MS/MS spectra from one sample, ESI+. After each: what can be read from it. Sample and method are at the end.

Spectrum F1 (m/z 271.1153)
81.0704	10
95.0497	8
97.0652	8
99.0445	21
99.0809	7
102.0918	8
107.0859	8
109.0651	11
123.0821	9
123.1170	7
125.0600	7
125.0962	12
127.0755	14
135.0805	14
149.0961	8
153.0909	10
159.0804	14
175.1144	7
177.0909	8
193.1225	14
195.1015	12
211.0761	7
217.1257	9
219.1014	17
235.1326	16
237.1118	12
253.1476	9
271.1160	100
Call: Tentatively the lipid MG 8:1;O2 (C11H20O6, [M+Na]+). Another ion of the same compound would help confirm this. (p = 0.65). RT 2.3 min.
Peak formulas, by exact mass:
  m/z 271.1160 precursor
  m/z 195.1015 C11H15O3+ loss of H5NaO3
  m/z 177.0909 C11H13O2+ loss of H7NaO4
  m/z 153.0909 C9H13O2+ loss of C2H7NaO4
  m/z 149.0961 C10H13O+ loss of CH7NaO5
  m/z 135.0805 C9H11O+ loss of C2H9NaO5
  m/z 127.0755 C7H11O2+ loss of C4H9NaO4
  m/z 125.0600 C7H9O2+ loss of C4H11NaO4
  m/z 123.1170 C9H15+ loss of C2H5NaO6
  m/z 109.0651 C7H9O+ loss of C4H11NaO5
  m/z 107.0859 C8H11+ loss of C3H9NaO6
  m/z 99.0809 C6H11O+ loss of C5H9NaO5
  m/z 99.0445 C5H7O2+ loss of C6H13NaO4
  m/z 97.0652 C6H9O+ loss of C5H11NaO5
  m/z 95.0497 C6H7O+ loss of C5H13NaO5
  m/z 81.0704 C6H9+ loss of C5H11NaO6

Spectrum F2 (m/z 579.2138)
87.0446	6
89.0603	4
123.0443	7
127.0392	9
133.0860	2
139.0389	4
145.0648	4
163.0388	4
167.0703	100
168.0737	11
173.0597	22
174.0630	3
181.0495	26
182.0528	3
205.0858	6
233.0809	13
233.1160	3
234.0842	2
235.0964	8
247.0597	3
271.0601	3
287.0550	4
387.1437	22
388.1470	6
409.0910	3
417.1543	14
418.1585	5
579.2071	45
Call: Fragments with one fitting formula: 127.0392 C6H7O3+, 123.0443 C7H7O2+, 87.0446 C4H7O2+. Formula: undetermined. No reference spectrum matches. RT 2.4 min.

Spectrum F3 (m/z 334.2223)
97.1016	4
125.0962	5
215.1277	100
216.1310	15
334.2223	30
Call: Composition C16H32NO6+; not identified further. This scan alone may not settle the call. (p = 0.98). RT 2.3 min.
Peak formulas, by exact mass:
  m/z 334.2223 precursor
  m/z 215.1277 C11H19O4+ loss of C5H13NO2
  m/z 97.1016 C7H13+

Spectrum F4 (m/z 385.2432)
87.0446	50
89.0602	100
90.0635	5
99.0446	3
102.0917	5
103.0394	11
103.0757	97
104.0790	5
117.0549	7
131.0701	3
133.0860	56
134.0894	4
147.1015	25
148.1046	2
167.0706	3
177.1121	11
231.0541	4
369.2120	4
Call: [M+H]+ of C17H36O9; best candidate, uncertain: COCCOCCOCCOCCOCCOCCOCCOCCO. (p = 0.65). RT 2.4 min.
Peak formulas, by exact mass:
  m/z 177.1121 C8H17O4+
  m/z 147.1015 C7H15O3+
  m/z 117.0549 C5H9O3+
  m/z 103.0757 C5H11O2+
  m/z 103.0394 C4H7O3+
  m/z 89.0602 C4H9O2+
  m/z 87.0446 C4H7O2+
Chance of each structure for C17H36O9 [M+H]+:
  COCCOCCOCCOCCOCCOCCOCCOCCO 0.65
  something else 0.35

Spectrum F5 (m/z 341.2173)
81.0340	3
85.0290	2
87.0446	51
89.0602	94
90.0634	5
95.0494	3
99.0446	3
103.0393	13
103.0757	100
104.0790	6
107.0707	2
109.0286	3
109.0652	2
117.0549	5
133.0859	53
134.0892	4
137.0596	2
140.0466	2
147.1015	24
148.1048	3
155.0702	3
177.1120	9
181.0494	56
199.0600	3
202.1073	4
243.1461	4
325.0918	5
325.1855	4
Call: [M+H]+ of C15H32O8; best candidate, uncertain: COCCOCCOCCOCCOCCOCCOCCO. Class: Organooxygen compounds. (p = 0.66). RT 2.2 min.
Peak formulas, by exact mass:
  m/z 325.1855 C14H29O8+ loss of CH4
  m/z 177.1120 C8H17O4+ loss of C7H16O4
  m/z 147.1015 C7H15O3+ loss of C8H18O5
  m/z 117.0549 C5H9O3+
  m/z 103.0757 C5H11O2+
  m/z 103.0393 C4H7O3+
  m/z 89.0602 C4H9O2+
  m/z 87.0446 C4H7O2+
Chance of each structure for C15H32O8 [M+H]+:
  COCCOCCOCCOCCOCCOCCOCCO 0.66
  something else 0.34

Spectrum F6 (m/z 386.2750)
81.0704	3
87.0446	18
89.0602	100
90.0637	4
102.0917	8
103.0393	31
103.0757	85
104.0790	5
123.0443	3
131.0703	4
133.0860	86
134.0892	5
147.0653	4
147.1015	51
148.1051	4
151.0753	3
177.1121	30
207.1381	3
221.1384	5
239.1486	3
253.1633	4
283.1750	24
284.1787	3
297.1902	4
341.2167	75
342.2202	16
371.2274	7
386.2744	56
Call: Ion formula probably C17H40NO8+. (p = 0.57). RT 2.2 min.
Peak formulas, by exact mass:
  m/z 386.2744 precursor
  m/z 341.2167 C15H33O8+ loss of C2H7N
  m/z 283.1750 C12H27O7+ loss of C5H13NO
  m/z 177.1121 C8H17O4+
  m/z 147.1015 C7H15O3+
  m/z 131.0703 C6H11O3+
  m/z 103.0757 C5H11O2+
  m/z 103.0393 C4H7O3+
  m/z 89.0602 C4H9O2+
  m/z 87.0446 C4H7O2+

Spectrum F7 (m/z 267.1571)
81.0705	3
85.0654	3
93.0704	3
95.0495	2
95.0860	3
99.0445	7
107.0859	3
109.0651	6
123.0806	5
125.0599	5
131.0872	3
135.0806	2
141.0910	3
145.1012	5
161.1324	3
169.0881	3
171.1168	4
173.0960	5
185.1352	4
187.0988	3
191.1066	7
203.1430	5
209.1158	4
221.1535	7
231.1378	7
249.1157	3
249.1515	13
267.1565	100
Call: Ion formula probably C13H24NaO4+. This spectrum alone may not be enough to confirm it. (p = 0.62). RT 2.2 min.
Peak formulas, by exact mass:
  m/z 267.1565 precursor
  m/z 209.1158 C10H18NaO3+ loss of C3H6O
  m/z 171.1168 C13H15+ loss of H9NaO4
  m/z 161.1324 C12H17+ loss of CH7NaO4
  m/z 145.1012 C11H13+ loss of C2H11NaO4
  m/z 141.0910 C8H13O2+ loss of C5H11NaO2
  m/z 135.0806 C9H11O+ loss of C4H13NaO3
  m/z 125.0599 C7H9O2+ loss of C6H15NaO2
  m/z 109.0651 C7H9O+ loss of C6H15NaO3
  m/z 107.0859 C8H11+ loss of C5H13NaO4
  m/z 99.0445 C5H7O2+ loss of C8H17NaO2
  m/z 95.0860 C7H11+ loss of C6H13NaO4
  m/z 95.0495 C6H7O+ loss of C7H17NaO3
  m/z 93.0704 C7H9+ loss of C6H15NaO4
  m/z 85.0654 C5H9O+ loss of C8H15NaO3
  m/z 81.0705 C6H9+ loss of C7H15NaO4
Chance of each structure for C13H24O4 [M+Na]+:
  Brassylic acid, O=C(O)CCCCCCCCCCCC(=O)O 0.19
  CC(C)C(O)C1(C)CCC(C(=O)O)C(C)(C)O1 0.03
  something else 0.78

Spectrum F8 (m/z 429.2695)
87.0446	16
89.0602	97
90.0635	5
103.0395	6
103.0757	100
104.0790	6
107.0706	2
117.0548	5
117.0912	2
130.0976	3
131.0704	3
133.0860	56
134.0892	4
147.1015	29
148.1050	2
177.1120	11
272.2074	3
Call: [M+H]+ of C19H40O10, probably nonaethylene glycol monomethyl ether, COCCOCCOCCOCCOCCOCCOCCOCCOCCO. Class: Organooxygen compounds. (p = 0.76). RT 2.5 min.
Peak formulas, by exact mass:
  m/z 177.1120 C8H17O4+
  m/z 147.1015 C7H15O3+
  m/z 117.0548 C5H9O3+
  m/z 103.0757 C5H11O2+
  m/z 103.0395 C4H7O3+
  m/z 89.0602 C4H9O2+
  m/z 87.0446 C4H7O2+
Chance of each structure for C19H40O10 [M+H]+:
  nonaethylene glycol monomethyl ether, COCCOCCOCCOCCOCCOCCOCCOCCOCCO 0.76
  something else 0.24

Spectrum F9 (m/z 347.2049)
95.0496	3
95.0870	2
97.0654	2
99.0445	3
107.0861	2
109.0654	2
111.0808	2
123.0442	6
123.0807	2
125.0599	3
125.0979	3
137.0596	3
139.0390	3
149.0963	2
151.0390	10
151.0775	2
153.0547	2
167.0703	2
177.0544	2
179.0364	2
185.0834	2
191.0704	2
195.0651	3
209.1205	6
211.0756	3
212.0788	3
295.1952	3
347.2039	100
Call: Ion formula probably C15H32NaO7+. Another ion of the same compound would help confirm this. RT 2.4 min.

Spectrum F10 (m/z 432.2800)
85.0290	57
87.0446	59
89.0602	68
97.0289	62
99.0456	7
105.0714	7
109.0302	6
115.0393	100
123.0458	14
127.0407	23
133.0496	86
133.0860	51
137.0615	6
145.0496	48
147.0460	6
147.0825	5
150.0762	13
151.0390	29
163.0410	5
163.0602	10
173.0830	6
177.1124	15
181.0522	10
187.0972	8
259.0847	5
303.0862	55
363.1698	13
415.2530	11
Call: [M+NH4]+ of C18H38O10; best candidate, uncertain: Nonaethylene glycol, OCCOCCOCCOCCOCCOCCOCCOCCOCCO. Class: Organooxygen compounds. (p = 0.67). RT 2.3 min.
Peak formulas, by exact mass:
  m/z 415.2530 C18H39O10+ loss of NH3
  m/z 187.0972 C9H15O4+
  m/z 177.1124 C8H17O4+
  m/z 163.0602 C6H11O5+
  m/z 151.0390 C8H7O3+
  m/z 150.0762 C5H12NO4+
  m/z 145.0496 C6H9O4+
  m/z 133.0496 C5H9O4+
  m/z 115.0393 C5H7O3+
  m/z 97.0289 C5H5O2+
  m/z 89.0602 C4H9O2+
  m/z 87.0446 C4H7O2+
  m/z 85.0290 C4H5O2+
Chance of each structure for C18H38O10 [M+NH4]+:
  Nonaethylene glycol, OCCOCCOCCOCCOCCOCCOCCOCCOCCO 0.67
  something else 0.33

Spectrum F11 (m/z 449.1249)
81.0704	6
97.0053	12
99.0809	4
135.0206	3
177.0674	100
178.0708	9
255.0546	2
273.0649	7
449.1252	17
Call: [M+H]+ of C15H31O9P3; best candidate, uncertain: CCC1(COP(C)(=O)OCC2(CC)COP(C)(=O)OC2)COP(C)(=O)OC1. Class: Organic phosphonic acids and derivatives. (p = 0.68). RT 2.4 min.
Peak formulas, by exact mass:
  m/z 449.1252 precursor
  m/z 273.0649 C8H19O6P2+ loss of C7H13O3P
  m/z 177.0674 C7H14O3P+
  m/z 99.0809 C6H11O+
  m/z 97.0053 CH6O3P+
  m/z 81.0704 C6H9+
Chance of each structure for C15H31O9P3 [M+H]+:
  CCC1(COP(C)(=O)OCC2(CC)COP(C)(=O)OC2)COP(C)(=O)OC1 0.68
  something else 0.32

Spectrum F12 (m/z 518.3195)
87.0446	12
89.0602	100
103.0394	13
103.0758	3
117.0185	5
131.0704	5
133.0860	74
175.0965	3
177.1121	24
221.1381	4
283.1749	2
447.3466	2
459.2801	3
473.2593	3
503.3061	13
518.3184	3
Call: C22H48NO12+; most likely C22H44O12 as [M+NH4]+. No structure assigned. (p = 0.85). RT 2.3 min.
Peak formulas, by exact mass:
  m/z 518.3184 precursor
  m/z 221.1381 C10H21O5+
  m/z 177.1121 C8H17O4+
  m/z 131.0704 C6H11O3+
  m/z 117.0185 C4H5O4+
  m/z 103.0394 C4H7O3+
  m/z 89.0602 C4H9O2+
  m/z 87.0446 C4H7O2+
Chance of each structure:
  COC(=O)CCOCCOCCOCCOCCOCCOCCOCCOCCOCCO as [M+NH4]+ 0.23
  NOCCOCCOCCOCCOCCOCCOCCOCCOCCOCCOCCO as [M+H]+ 0.22
  something else 0.55

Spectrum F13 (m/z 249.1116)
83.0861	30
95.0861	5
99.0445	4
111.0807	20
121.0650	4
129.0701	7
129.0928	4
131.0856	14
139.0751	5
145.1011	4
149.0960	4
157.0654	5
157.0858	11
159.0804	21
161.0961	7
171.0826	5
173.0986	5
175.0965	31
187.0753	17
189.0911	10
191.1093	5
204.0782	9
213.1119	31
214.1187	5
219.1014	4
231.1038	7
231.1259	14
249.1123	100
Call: Composition C14H17O4+; not identified further. (p = 1.00). RT 2.3 min.
Peak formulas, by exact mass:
  m/z 249.1123 precursor
  m/z 219.1014 C13H15O3+ loss of CH2O
  m/z 204.0782 C12H12O3+•
  m/z 189.0911 C12H13O2+ loss of C2H4O2
  m/z 187.0753 C12H11O2+ loss of C2H6O2
  m/z 161.0961 C11H13O+ loss of C3H4O3
  m/z 159.0804 C11H11O+ loss of C3H6O3
  m/z 157.0858 C8H13O3+ loss of C6H4O
  m/z 157.0654 C11H9O+ loss of C3H8O3
  m/z 149.0960 C10H13O+ loss of C4H4O3
  m/z 145.1011 C11H13+ loss of C3H4O4
  m/z 139.0751 C8H11O2+ loss of C6H6O2
  m/z 131.0856 C10H11+ loss of C4H6O4
  m/z 129.0701 C10H9+ loss of C4H8O4
  m/z 121.0650 C8H9O+ loss of C6H8O3
  m/z 111.0807 C7H11O+ loss of C7H6O3
  m/z 99.0445 C5H7O2+ loss of C9H10O2
  m/z 95.0861 C7H11+ loss of C7H6O4
  m/z 83.0861 C6H11+ loss of C8H6O4

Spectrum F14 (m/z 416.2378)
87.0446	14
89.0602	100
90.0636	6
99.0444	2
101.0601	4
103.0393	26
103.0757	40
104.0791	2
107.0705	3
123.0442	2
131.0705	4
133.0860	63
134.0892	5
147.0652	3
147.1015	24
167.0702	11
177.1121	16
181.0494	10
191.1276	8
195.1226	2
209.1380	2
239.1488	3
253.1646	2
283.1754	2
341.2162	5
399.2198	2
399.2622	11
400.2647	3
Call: Fragments with one fitting formula: 103.0757 C5H11O2+, 103.0393 C4H7O3+, 89.0602 C4H9O2+, 87.0446 C4H7O2+. Formula: undetermined. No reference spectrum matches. RT 2.4 min.

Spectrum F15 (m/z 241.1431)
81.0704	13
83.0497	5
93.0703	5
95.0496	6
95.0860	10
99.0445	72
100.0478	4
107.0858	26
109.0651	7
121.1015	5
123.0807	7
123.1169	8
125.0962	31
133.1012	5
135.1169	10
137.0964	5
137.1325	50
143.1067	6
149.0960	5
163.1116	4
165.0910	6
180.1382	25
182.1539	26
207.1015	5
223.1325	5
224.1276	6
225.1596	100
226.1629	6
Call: C13H21O4+; most likely C13H20O4 as [M+H]+. No structure assigned. (p = 0.89). RT 2.4 min.
Peak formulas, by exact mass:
  m/z 223.1325 C13H19O3+ loss of H2O
  m/z 207.1015 C12H15O3+ loss of CH6O
  m/z 165.0910 C10H13O2+ loss of C3H8O2
  m/z 163.1116 C11H15O+ loss of C2H6O3
  m/z 149.0960 C10H13O+ loss of C3H8O3
  m/z 143.1067 C8H15O2+ loss of C5H6O2
  m/z 137.1325 C10H17+ loss of C3H4O4
  m/z 137.0964 C9H13O+ loss of C4H8O3
  m/z 135.1169 C10H15+ loss of C3H6O4
  m/z 123.1169 C9H15+ loss of C4H6O4
  m/z 121.1015 C9H13+ loss of C4H8O4
  m/z 109.0651 C7H9O+ loss of C6H12O3
  m/z 107.0858 C8H11+ loss of C5H10O4
  m/z 99.0445 C5H7O2+ loss of C8H14O2
  m/z 95.0860 C7H11+ loss of C6H10O4
  m/z 95.0496 C6H7O+ loss of C7H14O3
  m/z 93.0703 C7H9+ loss of C6H12O4
  m/z 83.0497 C5H7O+ loss of C8H14O3
  m/z 81.0704 C6H9+ loss of C7H12O4

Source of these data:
Listed for the study as a whole: Homo sapiens, environmental samples
MS platform: Orbitrap (Q-Exactive)
Study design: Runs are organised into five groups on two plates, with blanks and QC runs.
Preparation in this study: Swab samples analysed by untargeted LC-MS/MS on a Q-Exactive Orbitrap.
Run details: material: swab
MassIVE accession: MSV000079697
